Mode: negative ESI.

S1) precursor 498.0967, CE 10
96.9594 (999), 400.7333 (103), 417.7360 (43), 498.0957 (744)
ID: Reads as inorganic or metal-containing ion.

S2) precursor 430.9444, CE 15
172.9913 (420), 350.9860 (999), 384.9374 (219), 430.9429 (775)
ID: Losses from the precursor: CH2O2 to 384.9374, SO3 to 350.9860. Ranked ion formulas (unconfirmed): C15H12BrO8S- (score 0.45, explains 92%).

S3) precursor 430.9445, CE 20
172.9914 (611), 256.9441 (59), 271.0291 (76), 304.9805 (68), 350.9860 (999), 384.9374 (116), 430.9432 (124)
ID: Losses from the precursor: CH2O2 to 384.9374, SO3 to 350.9860. Ranked ion formulas (unconfirmed): C15H12BrO8S- (score 0.49, explains 96%).

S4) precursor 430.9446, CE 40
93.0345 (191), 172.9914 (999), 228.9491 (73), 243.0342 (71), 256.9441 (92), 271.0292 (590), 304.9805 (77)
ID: Ranked ion formulas (unconfirmed): C15H12BrO8S- (score 0.32, explains 100%).

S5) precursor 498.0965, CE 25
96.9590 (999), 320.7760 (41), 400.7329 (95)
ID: Reads as inorganic or metal-containing ion.

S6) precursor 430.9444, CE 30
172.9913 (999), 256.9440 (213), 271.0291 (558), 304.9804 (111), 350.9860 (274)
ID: Losses from the precursor: SO3 to 350.9860. Ranked ion formulas (unconfirmed): C15H12BrO8S- (score 0.42, explains 100%).

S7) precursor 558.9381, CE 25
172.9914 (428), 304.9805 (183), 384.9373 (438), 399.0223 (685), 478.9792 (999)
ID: Reads as inorganic or metal-containing ion. A better scan would help confirm this.

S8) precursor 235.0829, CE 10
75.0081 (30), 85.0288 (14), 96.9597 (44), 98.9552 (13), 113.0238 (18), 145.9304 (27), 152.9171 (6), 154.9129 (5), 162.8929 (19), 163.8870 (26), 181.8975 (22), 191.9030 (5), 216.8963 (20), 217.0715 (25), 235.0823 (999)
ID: Losses from the precursor: H2O to 217.0715. Small ions: 75.0081 C2H3O3-.

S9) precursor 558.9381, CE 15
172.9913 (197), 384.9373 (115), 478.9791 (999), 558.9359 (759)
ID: Reads as inorganic or metal-containing ion.

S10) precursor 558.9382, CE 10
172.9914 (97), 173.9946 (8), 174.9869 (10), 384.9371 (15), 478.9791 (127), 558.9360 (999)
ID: Reads as inorganic or metal-containing ion. A better scan would help confirm this.

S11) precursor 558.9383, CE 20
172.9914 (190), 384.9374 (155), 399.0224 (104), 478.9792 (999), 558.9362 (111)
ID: Reads as inorganic or metal-containing ion.

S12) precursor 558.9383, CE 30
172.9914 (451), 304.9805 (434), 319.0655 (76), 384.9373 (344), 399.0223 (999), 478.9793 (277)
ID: Reads as inorganic or metal-containing ion. A better scan would help confirm this.

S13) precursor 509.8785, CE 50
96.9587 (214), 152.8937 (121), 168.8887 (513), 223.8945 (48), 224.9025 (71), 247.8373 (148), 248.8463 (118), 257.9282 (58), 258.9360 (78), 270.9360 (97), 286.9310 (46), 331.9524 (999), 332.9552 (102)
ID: Reads as inorganic or metal-containing ion. A better scan would help confirm this.

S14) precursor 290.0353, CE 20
124.0072 (416, C2H6NO3S-), 246.0444 (999, C9H12NO5S- (CO2 lost)), 290.0343 (635, C10H12NO7S- (precursor))
ID: Ion C10H12NO7S-, likely [M+CH3COO]- of C8H9NO5S; structure open. This ion alone may not settle the call.

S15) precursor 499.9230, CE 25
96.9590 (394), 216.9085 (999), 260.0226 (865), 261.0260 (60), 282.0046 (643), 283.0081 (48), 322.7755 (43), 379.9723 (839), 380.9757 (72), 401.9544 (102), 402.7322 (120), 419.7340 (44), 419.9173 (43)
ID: Reads as inorganic or metal-containing ion.

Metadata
Organism listed for the study: Homo sapiens
Dataset: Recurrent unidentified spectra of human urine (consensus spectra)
